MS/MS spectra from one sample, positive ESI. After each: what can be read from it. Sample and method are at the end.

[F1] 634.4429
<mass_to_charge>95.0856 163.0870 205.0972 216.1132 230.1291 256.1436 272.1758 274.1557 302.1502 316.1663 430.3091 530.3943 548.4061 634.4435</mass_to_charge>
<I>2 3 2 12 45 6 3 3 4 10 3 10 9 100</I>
No confident formula. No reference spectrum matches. RT 11.5 min.

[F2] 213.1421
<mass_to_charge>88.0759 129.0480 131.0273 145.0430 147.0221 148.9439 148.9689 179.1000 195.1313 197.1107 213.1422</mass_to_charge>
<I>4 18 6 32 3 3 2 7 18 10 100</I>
No confident formula. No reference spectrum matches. RT 10.1 min.

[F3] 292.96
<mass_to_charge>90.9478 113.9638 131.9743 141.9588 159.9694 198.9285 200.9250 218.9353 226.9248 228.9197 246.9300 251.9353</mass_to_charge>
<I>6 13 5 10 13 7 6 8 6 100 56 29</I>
Reads as inorganic or metal-containing ion. Estimated probability 0.80. RT 13.2 min.

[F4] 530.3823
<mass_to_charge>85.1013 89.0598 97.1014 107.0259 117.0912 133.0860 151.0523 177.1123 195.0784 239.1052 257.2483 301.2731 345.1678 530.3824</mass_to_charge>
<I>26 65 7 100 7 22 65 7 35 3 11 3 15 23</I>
No confident formula. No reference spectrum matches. RT 11.3 min.

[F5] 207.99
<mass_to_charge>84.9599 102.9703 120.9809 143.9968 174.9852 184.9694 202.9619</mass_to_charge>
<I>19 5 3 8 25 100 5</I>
Reads as inorganic or metal-containing ion. Estimated probability 0.80. RT 13.6 min.

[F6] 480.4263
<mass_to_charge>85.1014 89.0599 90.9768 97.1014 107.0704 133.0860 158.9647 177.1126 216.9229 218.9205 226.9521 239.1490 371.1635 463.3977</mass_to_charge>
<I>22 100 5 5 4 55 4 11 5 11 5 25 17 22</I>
No confident formula. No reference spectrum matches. RT 11.9 min.

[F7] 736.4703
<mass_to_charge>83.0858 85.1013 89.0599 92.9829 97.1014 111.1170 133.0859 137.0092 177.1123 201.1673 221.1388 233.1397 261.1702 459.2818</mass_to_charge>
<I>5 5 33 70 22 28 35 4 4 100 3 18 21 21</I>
No confident formula. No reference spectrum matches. RT 11.0 min.

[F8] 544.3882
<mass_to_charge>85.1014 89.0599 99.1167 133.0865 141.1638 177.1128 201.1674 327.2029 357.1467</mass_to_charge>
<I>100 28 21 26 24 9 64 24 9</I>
No confident formula. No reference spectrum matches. RT 10.4 min.

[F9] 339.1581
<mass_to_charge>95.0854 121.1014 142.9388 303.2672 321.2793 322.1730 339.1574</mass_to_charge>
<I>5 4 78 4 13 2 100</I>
No confident formula. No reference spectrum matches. RT 11.0 min.

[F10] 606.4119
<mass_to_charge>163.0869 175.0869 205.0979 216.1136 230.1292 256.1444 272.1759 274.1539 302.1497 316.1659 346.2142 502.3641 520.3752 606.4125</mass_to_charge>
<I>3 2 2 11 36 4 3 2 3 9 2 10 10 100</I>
No confident formula. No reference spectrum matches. RT 11.2 min.

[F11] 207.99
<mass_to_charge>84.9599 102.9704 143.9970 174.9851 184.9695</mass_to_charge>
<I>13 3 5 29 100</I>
Reads as inorganic or metal-containing ion. Estimated probability 0.80. RT 14.7 min.

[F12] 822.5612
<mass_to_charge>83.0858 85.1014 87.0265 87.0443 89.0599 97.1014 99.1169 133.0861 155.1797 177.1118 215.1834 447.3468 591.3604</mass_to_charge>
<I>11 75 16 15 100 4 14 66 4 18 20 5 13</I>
No confident formula. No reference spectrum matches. RT 10.5 min.

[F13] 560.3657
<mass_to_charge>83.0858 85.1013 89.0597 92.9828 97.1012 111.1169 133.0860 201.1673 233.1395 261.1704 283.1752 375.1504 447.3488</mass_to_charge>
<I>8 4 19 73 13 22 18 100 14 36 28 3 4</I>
No confident formula. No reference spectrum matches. RT 11.1 min.

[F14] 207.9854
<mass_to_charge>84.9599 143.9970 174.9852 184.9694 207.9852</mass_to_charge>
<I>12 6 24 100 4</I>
Reads as inorganic or metal-containing ion. Estimated probability 0.80. RT 14.8 min.

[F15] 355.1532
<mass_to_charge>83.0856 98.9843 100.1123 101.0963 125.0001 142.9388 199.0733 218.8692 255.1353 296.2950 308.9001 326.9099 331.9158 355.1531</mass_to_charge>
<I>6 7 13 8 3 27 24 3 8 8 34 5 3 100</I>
No confident formula. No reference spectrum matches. RT 10.4 min.

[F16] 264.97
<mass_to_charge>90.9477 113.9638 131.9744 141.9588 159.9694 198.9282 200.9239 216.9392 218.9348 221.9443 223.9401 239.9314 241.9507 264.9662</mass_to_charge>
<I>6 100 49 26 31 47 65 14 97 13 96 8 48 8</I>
Reads as inorganic or metal-containing ion. Estimated probability 0.80. RT 13.2 min.

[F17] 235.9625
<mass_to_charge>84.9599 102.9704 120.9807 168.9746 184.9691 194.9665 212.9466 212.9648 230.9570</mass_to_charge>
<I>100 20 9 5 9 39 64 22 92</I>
Reads as inorganic or metal-containing ion. Estimated probability 0.80. RT 13.7 min.

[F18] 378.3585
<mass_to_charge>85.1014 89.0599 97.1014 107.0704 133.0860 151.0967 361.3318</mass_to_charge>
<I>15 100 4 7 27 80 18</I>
No confident formula. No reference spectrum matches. RT 11.6 min.

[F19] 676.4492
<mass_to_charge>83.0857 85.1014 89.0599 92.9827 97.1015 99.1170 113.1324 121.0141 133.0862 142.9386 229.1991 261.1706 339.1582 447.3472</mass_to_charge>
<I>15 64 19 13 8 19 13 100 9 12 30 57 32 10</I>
No confident formula. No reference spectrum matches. RT 11.0 min.

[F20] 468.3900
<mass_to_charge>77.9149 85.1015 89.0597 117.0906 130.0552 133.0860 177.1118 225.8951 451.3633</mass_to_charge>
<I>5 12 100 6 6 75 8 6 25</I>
No confident formula. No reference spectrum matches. RT 11.4 min.

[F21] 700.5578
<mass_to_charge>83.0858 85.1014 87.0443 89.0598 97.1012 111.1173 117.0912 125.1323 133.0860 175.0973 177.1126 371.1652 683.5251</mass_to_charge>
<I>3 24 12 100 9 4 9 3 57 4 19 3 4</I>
No confident formula. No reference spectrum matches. RT 11.8 min.

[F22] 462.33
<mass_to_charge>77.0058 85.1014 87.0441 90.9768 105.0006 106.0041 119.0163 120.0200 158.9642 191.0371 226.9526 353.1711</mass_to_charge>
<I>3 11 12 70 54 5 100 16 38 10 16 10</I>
No confident formula. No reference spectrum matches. RT 12.1 min.

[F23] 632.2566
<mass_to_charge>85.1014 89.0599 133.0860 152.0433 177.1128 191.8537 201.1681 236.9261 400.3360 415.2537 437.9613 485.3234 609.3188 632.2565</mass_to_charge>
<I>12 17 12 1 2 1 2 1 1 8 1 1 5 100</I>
No confident formula. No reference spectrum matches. RT 10.3 min.

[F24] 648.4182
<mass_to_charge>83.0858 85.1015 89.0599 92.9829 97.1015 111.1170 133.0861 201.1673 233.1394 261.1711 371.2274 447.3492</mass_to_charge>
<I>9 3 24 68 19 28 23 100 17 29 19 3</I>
No confident formula. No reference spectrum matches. RT 11.1 min.

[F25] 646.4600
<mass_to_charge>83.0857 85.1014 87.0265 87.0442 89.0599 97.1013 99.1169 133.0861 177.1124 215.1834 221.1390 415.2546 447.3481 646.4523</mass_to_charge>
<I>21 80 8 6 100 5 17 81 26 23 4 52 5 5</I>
No confident formula. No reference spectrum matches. RT 10.5 min.

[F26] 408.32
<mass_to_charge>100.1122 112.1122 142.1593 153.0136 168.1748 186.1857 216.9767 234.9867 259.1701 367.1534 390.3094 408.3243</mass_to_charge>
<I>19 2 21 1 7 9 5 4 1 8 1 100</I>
No confident formula. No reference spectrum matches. RT 10.1 min.

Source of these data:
Instrument: Q-Exactive
Run type: blank
Dataset: Pseudonitzschia Metabolomes
Keywords: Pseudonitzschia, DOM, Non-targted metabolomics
